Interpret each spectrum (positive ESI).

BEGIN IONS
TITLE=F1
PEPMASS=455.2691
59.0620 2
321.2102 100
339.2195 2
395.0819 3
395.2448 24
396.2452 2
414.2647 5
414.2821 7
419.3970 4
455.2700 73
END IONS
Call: Ranked ion formulas (unconfirmed): C21H45O6P2+ 0.30. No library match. RT = 3.0 min

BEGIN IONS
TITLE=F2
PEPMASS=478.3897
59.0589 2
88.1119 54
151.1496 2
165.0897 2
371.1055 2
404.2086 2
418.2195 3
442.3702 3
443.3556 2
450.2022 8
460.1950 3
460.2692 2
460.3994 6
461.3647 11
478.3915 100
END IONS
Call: The ion is C29H52NO4+. A better scan would help confirm this. Confidence 0.95. RT = 3.0 min.
Annotated peaks: 88.1119 C5H14N+ | 478.3915 precursor

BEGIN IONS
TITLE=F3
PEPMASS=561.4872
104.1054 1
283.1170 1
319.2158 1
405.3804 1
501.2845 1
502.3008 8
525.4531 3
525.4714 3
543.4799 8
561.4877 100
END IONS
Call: Tentative composition C36H65O4+. A better scan would help confirm this. RT = 2.9 min

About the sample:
Sample: method: positive mode QTOF; run type: pooled QC
Dataset: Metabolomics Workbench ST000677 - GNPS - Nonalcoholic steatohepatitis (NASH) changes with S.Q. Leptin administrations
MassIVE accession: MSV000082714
